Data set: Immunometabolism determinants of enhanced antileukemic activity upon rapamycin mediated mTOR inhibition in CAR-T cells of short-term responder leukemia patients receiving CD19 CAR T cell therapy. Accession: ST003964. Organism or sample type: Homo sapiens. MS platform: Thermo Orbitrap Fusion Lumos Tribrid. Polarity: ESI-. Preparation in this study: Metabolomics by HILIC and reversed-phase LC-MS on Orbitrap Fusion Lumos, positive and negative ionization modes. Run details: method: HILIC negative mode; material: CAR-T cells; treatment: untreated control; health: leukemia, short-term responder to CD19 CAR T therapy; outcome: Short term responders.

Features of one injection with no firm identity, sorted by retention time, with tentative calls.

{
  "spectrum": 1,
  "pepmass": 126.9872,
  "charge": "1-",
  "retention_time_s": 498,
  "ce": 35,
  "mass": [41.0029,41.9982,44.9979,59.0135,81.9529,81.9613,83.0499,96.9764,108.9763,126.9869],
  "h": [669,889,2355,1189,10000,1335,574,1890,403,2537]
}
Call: Losses from the precursor: CH2O to 96.9764. Small ions: 41.0029 C2HO-. No formula scored well. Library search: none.

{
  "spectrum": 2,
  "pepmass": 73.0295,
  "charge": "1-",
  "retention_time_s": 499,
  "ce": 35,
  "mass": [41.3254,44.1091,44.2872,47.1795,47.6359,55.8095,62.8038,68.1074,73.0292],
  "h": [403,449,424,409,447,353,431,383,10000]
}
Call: Composition C3H5O2-; not identified further. This scan alone may not settle the call.

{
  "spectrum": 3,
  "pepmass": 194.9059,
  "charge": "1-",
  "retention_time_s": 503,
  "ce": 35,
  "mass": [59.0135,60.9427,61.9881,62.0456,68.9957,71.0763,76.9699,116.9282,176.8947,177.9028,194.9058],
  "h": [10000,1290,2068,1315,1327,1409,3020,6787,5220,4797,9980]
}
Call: Reads as inorganic or metal-containing ion. This scan alone may not settle the call. (p = 0.78)

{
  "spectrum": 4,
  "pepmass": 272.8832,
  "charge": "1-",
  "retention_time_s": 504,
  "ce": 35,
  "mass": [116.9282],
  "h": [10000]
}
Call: Reads as inorganic or metal-containing ion. This scan alone may not settle the call. (p = 0.78)

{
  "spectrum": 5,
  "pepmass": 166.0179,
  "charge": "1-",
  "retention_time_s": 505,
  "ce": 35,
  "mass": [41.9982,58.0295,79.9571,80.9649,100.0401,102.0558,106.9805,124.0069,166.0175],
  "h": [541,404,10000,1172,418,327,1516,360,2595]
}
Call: [M-H]- of C4H9NO4S, probably N-Acetyltaurine, CC(=O)NCCS(=O)(=O)O. Likely class: Organic sulfonic acids and derivatives. (p = 0.72).
Structure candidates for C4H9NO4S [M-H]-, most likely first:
- N-Acetyltaurine, CC(=O)NCCS(=O)(=O)O (0.72)
- other (0.28)
Fragment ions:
- m/z 41.9982 CNO- cyanate
- m/z 58.0295 C2H4NO-
- m/z 80.9649 HO3S-
- m/z 100.0401 C4H6NO2-
- m/z 106.9805 C2H3O3S-
- m/z 166.0175 C4H8NO4S- (precursor)

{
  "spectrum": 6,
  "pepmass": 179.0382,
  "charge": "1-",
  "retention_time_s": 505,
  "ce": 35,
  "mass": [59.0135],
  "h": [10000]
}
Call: Ion formula probably C6H11O4S-. (p = 0.54).
Fragment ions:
- m/z 59.0135 C2H3O2-

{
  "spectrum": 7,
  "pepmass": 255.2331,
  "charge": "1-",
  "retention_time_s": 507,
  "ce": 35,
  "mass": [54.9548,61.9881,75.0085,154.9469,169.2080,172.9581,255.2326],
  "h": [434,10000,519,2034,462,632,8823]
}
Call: Composition C16H31O2-; not identified further. Much of the strong signal is not assigned to this ion.

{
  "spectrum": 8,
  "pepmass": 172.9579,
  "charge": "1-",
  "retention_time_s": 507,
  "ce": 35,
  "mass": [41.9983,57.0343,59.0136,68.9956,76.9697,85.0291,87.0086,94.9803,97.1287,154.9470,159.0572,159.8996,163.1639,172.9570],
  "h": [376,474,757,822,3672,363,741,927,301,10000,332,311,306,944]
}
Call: Reads as inorganic or metal-containing ion. (p = 0.80)

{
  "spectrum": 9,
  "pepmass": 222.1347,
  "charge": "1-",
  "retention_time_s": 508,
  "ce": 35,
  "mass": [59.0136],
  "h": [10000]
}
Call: Ion formula probably C9H20NO5-. (p = 0.89).
Fragment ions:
- m/z 59.0136 C2H3O2-

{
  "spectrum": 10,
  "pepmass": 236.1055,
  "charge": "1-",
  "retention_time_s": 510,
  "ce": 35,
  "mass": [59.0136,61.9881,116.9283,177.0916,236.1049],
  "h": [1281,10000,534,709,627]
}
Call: Small ions: 59.0136 C2H3O2-. Ranked ion formulas (unconfirmed): C9H19NO4P- (82% of fragment height). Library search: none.

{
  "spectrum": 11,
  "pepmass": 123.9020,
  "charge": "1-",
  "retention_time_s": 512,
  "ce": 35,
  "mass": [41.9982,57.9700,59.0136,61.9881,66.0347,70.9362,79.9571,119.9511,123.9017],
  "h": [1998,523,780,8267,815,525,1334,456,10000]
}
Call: No formula scored well. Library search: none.

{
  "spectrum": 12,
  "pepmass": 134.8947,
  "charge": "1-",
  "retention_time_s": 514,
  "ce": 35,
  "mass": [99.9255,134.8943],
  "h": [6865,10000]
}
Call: Reads as inorganic or metal-containing ion. This scan alone may not settle the call. (p = 0.77)

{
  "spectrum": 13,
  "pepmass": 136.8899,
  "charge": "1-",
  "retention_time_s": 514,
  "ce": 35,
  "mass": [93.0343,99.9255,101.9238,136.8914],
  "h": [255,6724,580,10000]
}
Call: Reads as inorganic or metal-containing ion. (p = 0.80)

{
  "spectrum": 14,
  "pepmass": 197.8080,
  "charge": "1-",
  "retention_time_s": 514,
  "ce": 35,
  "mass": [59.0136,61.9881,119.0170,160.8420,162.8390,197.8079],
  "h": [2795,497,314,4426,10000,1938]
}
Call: Reads as inorganic or metal-containing ion. (p = 0.80)

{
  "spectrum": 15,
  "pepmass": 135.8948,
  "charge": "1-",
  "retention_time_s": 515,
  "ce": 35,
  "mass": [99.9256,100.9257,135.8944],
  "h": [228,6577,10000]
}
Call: Reads as inorganic or metal-containing ion. (p = 0.80)

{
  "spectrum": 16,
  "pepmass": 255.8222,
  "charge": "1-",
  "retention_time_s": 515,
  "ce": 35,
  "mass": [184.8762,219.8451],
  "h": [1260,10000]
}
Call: Reads as inorganic or metal-containing ion. (p = 0.80)

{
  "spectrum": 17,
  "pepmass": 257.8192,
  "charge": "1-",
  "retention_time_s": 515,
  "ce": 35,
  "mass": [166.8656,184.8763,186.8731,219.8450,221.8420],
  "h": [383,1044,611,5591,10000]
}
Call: Reads as inorganic or metal-containing ion. (p = 0.80)

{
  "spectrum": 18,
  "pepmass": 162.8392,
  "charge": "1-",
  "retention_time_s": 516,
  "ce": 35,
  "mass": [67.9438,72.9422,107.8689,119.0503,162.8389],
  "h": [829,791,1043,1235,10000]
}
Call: Reads as inorganic or metal-containing ion. (p = 0.65)

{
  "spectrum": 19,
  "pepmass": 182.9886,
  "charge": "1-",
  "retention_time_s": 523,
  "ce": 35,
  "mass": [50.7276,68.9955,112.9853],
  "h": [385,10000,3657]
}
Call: Composition C3HF6O2-; not identified further. Likely class: Organooxygen compounds. (p = 0.95).
Fragment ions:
- m/z 68.9955 CF3-
- m/z 112.9853 C2F3O2-
